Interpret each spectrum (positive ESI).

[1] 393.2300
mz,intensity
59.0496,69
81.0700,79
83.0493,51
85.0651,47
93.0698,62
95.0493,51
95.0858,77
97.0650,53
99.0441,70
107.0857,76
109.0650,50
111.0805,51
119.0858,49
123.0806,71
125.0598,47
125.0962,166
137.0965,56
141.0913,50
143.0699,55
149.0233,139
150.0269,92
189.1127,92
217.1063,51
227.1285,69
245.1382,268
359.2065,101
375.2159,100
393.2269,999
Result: Best ion formula, uncertain: C22H33O6+. A better scan would help confirm this. (p = 0.60). Observed at 160 s.
Peaks: 59.0496 C3H7O+; 81.0700 C6H9+; 83.0493 C5H7O+; 85.0651 C5H9O+; 93.0698 C7H9+; 95.0493 C6H7O+; 95.0858 C7H11+; 97.0650 C6H9O+; 99.0441 C5H7O2+; 107.0857 C8H11+; 109.0650 C7H9O+; 111.0805 C7H11O+; 119.0858 C9H11+; 123.0806 C8H11O+; 125.0598 C7H9O2+; 125.0962 C8H13O+; 137.0965 C9H13O+; 141.0913 C8H13O2+; 143.0699 C7H11O3+; 149.0233 C8H5O3+; 189.1127 C9H17O4+; 217.1063 C10H17O5+; 227.1285 C12H19O4+; 245.1382 C12H21O5+; 375.2159 C22H31O5+ (H2O lost); 393.2269 C22H33O6+ precursor

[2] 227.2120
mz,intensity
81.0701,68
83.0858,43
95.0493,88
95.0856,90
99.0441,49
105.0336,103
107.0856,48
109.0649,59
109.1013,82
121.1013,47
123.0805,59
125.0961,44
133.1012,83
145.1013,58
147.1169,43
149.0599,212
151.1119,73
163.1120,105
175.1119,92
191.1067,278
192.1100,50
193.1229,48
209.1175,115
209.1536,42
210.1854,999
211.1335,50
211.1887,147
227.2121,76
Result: Ion C13H27N2O+, likely [M+H]+ of C13H26N2O; structure open. (p = 0.80). Observed at 152 s.
Peaks: 81.0701 C6H9+; 83.0858 C6H11+; 95.0493 C6H7O+; 95.0856 C7H11+; 107.0856 C8H11+; 109.0649 C7H9O+; 109.1013 C8H13+; 121.1013 C9H13+; 123.0805 C8H11O+; 125.0961 C8H13O+; 210.1854 C13H24NO+ (NH3 lost); 227.2121 C13H27N2O+ precursor

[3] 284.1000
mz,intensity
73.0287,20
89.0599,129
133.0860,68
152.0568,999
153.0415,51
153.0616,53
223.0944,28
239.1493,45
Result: [M+H]+ of C10H13N5O5; a weak lead is Guanosine, Nc1nc2c(ncn2C2OC(CO)C(O)C2O)c(=O)[nH]1 or something close to it. (p = 0.57). Observed at 25 s.
Peaks: 89.0599 C4H9O2+; 152.0568 C5H6N5O+; 153.0415 C5H5N4O2+
Chance of each structure for C10H13N5O5 [M+H]+: 0.08 Guanosine, Nc1nc2c(ncn2C2OC(CO)C(O)C2O)c(=O)[nH]1; 0.06 O=c1[nH]c(NC2OCC(O)C(O)C2O)nc2nc[nH]c12; 0.05 Nc1nc2nc[nH]c2c(=O)n1C1OCC(O)C(O)C1O; 0.81 something else

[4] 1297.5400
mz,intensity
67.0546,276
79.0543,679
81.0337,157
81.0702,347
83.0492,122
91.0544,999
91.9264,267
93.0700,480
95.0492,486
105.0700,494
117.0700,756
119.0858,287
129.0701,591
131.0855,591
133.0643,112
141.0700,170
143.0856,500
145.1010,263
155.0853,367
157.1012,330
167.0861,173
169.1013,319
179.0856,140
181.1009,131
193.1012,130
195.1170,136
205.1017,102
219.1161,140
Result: Fragments with one fitting formula: 169.1013 C13H13+, 157.1012 C12H13+, 155.0853 C12H11+, 145.1010 C11H13+, 143.0856 C11H11+, 141.0700 C11H9+, 131.0855 C10H11+, 129.0701 C10H9+, 119.0858 C9H11+, 117.0700 C9H9+, 105.0700 C8H9+, 93.0700 C7H9+, 91.0544 C7H7+, 81.0702 C6H9+, 79.0543 C6H7+, 67.0546 C5H7+. Observed at 242 s.

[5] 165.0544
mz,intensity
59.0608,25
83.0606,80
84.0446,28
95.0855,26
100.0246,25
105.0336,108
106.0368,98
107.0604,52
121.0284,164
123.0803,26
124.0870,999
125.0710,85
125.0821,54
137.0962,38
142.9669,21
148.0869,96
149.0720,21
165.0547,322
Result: Best ion formula, uncertain: C9H9O3+. Some main peaks are unassigned, so the spectrum may be mixed. Observed at 239 s.

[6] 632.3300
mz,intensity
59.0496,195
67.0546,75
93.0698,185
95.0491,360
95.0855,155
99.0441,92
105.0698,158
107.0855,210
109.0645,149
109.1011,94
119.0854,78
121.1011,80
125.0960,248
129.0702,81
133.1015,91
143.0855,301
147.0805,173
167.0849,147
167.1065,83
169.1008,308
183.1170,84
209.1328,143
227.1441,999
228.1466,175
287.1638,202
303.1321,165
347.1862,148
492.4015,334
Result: Ion C30H50NO13+, likely [M+NH4]+ of C30H46O13; structure open. (p = 0.76). Observed at 201 s.
Peaks: 59.0496 C3H7O+; 67.0546 C5H7+; 93.0698 C7H9+; 95.0491 C6H7O+; 95.0855 C7H11+; 99.0441 C5H7O2+; 105.0698 C8H9+; 107.0855 C8H11+; 109.0645 C7H9O+; 109.1011 C8H13+; 119.0854 C9H11+; 121.1011 C9H13+; 125.0960 C8H13O+; 129.0702 C10H9+; 133.1015 C10H13+; 143.0855 C11H11+; 147.0805 C10H11O+; 167.0849 C13H11+; 167.1065 C10H15O2+; 169.1008 C13H13+; 183.1170 C14H15+; 209.1328 C16H17+; 227.1441 C16H19O+; 287.1638 C18H23O3+; 303.1321 C13H21NO7+•; 347.1862 C20H27O5+

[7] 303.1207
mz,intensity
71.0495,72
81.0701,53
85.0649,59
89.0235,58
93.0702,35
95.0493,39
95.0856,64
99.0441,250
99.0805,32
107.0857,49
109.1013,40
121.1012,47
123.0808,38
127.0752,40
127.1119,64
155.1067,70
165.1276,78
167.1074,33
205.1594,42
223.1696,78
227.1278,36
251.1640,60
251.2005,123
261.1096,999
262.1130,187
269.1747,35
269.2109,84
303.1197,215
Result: Best ion formula, uncertain: C15H20NaO5+. (p = 0.63). Observed at 172 s.
Peaks: 71.0495 C4H7O+; 81.0701 C6H9+; 85.0649 C5H9O+; 89.0235 C3H5O3+; 95.0856 C7H11+; 99.0441 C5H7O2+; 107.0857 C8H11+; 109.1013 C8H13+; 121.1012 C9H13+; 127.0752 C7H11O2+; 127.1119 C8H15O+; 155.1067 C9H15O2+; 165.1276 C11H17O+; 261.1096 C13H18NaO4+ (C2H2O lost); 303.1197 C15H20NaO5+ precursor

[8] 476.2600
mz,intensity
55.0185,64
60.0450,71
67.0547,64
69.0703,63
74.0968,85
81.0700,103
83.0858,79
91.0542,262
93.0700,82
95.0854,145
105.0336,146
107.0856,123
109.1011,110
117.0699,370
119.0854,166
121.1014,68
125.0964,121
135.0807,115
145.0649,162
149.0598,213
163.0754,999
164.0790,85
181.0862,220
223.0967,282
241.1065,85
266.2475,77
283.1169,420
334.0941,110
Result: Fragments with one fitting formula: 121.1014 C9H13+, 119.0854 C9H11+, 117.0699 C9H9+, 109.1011 C8H13+, 107.0856 C8H11+, 95.0854 C7H11+, 93.0700 C7H9+, 91.0542 C7H7+, 83.0858 C6H11+, 81.0700 C6H9+, 74.0968 C4H12N+, 69.0703 C5H9+, 67.0547 C5H7+, 60.0450 C2H6NO+, 55.0185 C3H3O+. Observed at 230 s.

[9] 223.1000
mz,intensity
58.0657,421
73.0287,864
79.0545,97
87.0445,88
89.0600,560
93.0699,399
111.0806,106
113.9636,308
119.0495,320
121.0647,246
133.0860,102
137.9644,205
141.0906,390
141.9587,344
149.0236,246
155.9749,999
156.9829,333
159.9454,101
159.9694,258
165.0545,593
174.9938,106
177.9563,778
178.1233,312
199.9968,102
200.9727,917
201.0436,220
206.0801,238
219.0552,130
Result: Probably not a sample metabolite as such: iron adduct ion, FeC8H23O3+. (p = 0.90). Observed at 47 s.

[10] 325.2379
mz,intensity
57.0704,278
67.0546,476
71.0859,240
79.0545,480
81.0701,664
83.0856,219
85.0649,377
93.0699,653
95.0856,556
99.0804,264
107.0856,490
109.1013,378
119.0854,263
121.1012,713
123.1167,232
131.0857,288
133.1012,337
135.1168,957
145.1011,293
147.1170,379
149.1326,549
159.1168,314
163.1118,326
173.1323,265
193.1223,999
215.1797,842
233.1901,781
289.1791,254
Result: Probably MG 16:3, C19H32O4, as [M+H]+. (p = 0.84). Observed at 212 s.
Peaks: 57.0704 C4H9+; 67.0546 C5H7+; 71.0859 C5H11+; 79.0545 C6H7+; 81.0701 C6H9+; 83.0856 C6H11+; 85.0649 C5H9O+; 93.0699 C7H9+; 95.0856 C7H11+; 99.0804 C6H11O+; 107.0856 C8H11+; 109.1013 C8H13+; 119.0854 C9H11+; 121.1012 C9H13+; 123.1167 C9H15+; 131.0857 C10H11+; 133.1012 C10H13+; 135.1168 C10H15+; 145.1011 C11H13+; 147.1170 C11H15+; 149.1326 C11H17+; 159.1168 C12H15+; 163.1118 C11H15O+; 173.1323 C13H17+; 193.1223 C12H17O2+; 215.1797 C16H23+; 233.1901 C16H25O+ (C3H8O3 lost)

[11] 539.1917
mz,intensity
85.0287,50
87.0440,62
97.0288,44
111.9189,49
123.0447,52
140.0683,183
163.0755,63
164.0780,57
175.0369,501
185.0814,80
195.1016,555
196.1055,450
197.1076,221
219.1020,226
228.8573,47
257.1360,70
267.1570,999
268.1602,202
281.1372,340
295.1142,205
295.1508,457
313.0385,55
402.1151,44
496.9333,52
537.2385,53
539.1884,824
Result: Best ion formula, uncertain: C27H32NaO10+. Another ion of the same compound would help confirm this. (p = 0.56). Observed at 120 s.
Peaks: 85.0287 C4H5O2+; 87.0440 C4H7O2+; 97.0288 C5H5O2+; 123.0447 C7H7O2+; 163.0755 C10H11O2+; 175.0369 C8H8NaO3+; 185.0814 C9H13O4+; 195.1016 C11H15O3+; 219.1020 C13H15O3+; 257.1360 C11H22NaO5+; 267.1570 C13H24NaO4+; 295.1142 C13H20NaO6+; 295.1508 C14H24NaO5+; 539.1884 C27H32NaO10+ precursor

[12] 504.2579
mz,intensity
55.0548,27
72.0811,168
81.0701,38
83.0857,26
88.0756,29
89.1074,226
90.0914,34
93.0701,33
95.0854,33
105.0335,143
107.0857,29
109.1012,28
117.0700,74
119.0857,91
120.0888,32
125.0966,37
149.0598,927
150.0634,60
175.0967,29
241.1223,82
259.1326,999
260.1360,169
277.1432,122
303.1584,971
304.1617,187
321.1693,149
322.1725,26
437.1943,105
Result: Fragments with one fitting formula: 119.0857 C9H11+, 117.0700 C9H9+, 89.1074 C4H13N2+, 72.0811 C4H10N+. Observed at 220 s.

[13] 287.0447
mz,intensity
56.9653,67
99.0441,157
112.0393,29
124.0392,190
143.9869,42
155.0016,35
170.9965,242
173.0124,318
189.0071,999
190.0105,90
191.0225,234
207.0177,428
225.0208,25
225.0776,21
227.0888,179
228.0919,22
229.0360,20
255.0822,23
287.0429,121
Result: Tentative formulas, best first: C9H11N4O5S+ 0.49. Observed at 30 s.

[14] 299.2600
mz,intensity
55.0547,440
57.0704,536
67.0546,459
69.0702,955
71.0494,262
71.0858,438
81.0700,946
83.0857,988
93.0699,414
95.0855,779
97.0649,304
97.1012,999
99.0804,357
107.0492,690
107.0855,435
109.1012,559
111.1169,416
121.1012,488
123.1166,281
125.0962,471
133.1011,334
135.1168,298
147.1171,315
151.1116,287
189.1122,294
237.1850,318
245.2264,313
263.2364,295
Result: Best ion formula, uncertain: C18H35O3+. A better scan would help confirm this. (p = 0.75). Observed at 213 s.
Peaks: 55.0547 C4H7+; 57.0704 C4H9+; 67.0546 C5H7+; 69.0702 C5H9+; 71.0494 C4H7O+; 71.0858 C5H11+; 81.0700 C6H9+; 83.0857 C6H11+; 93.0699 C7H9+; 95.0855 C7H11+; 97.0649 C6H9O+; 97.1012 C7H13+; 99.0804 C6H11O+; 107.0492 C7H7O+; 107.0855 C8H11+; 109.1012 C8H13+; 111.1169 C8H15+; 121.1012 C9H13+; 123.1166 C9H15+; 125.0962 C8H13O+; 133.1011 C10H13+; 135.1168 C10H15+; 147.1171 C11H15+; 151.1116 C10H15O+; 237.1850 C15H25O2+ (C3H10O lost); 245.2264 C18H29+ (3 H2O lost); 263.2364 C18H31O+ (2 H2O lost)
Chance of each structure for C18H34O3 [M+H]+: 0.30 9-Oxooctadecanoic acid, CCCCCCCCCC(=O)CCCCCCCC(=O)O; 0.04 10-Oxooctadecanoic acid, CCCCCCCCC(=O)CCCCCCCCC(=O)O; 0.03 FA 18:1+1O, CCCCCCCCC1OC1CCCCCCCC(=O)O; 0.63 something else

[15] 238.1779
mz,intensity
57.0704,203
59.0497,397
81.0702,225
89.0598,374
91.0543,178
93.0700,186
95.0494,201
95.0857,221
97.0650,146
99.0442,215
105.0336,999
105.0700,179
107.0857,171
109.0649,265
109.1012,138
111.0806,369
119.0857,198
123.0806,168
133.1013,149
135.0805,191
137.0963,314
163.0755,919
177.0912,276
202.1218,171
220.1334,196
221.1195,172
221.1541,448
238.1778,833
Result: Ion formula C12H25NNaO2+; adduct and structure open. Another ion of the same compound would help confirm this. (p = 0.98). Observed at 166 s.
Peaks: 57.0704 C4H9+; 59.0497 C3H7O+; 81.0702 C6H9+; 91.0543 C7H7+; 93.0700 C7H9+; 95.0494 C6H7O+; 95.0857 C7H11+; 97.0650 C6H9O+; 99.0442 C5H7O2+; 105.0700 C8H9+; 107.0857 C8H11+; 109.0649 C7H9O+; 109.1012 C8H13+; 111.0806 C7H11O+; 119.0857 C9H11+; 123.0806 C8H11O+; 133.1013 C10H13+; 137.0963 C9H13O+; 238.1778 C12H25NNaO2+ precursor

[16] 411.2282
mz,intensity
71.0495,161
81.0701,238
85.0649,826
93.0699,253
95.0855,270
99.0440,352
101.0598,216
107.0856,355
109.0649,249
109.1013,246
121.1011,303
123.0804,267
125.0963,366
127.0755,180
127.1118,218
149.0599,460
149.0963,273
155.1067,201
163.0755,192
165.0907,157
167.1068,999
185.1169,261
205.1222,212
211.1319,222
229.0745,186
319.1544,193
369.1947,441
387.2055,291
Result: Fragments with one fitting formula: 121.1011 C9H13+, 109.1013 C8H13+, 107.0856 C8H11+, 95.0855 C7H11+, 93.0699 C7H9+, 81.0701 C6H9+. Tentative formulas, best first: C24H31N2O4+ 0.26. Observed at 192 s.

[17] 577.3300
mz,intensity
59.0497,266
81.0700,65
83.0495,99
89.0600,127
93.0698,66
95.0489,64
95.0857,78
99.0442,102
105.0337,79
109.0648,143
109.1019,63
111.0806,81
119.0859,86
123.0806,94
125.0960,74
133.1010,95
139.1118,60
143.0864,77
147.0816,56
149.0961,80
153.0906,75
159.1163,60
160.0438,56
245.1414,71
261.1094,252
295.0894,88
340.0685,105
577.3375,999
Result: Fragments with one fitting formula: 143.0864 C11H11+, 133.1010 C10H13+, 119.0859 C9H11+, 109.1019 C8H13+, 95.0857 C7H11+, 93.0698 C7H9+, 89.0600 C4H9O2+, 81.0700 C6H9+, 59.0497 C3H7O+. Tentative formulas, best first: C32H50O7P+ 0.20. Observed at 175 s.

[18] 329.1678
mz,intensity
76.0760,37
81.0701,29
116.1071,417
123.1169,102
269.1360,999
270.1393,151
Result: Tentative formulas, best first: C19H25N2OS+ 0.58. If right, neutral C19H24N2OS, [M+H]+. Assuming C19H25N2OS+: fragments: 269.1360 C18H21S+, 123.1169 C9H15+, 116.1071 C6H14NO+. Observed at 114 s.

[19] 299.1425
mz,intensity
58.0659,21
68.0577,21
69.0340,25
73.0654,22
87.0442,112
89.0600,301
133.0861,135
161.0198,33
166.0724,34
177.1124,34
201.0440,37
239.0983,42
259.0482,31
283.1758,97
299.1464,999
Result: Fragments with one fitting formula: 89.0600 C4H9O2+, 87.0442 C4H7O2+, 73.0654 C4H9O+, 58.0659 C3H8N+. Tentative formulas, best first: C14H23N2O3S+ 0.28. Observed at 33 s.

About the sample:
Sample origin: Homo sapiens
Mass spectrometer: Q Exactive
Study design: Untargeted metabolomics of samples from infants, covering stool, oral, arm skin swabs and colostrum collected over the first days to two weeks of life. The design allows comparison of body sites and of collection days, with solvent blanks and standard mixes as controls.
Sample metadata: method: C18 reverse phase, positive ESI, Q Exactive; material: oral cavity swab; time: day 2; extract: ethanol-water (9:1)
MassIVE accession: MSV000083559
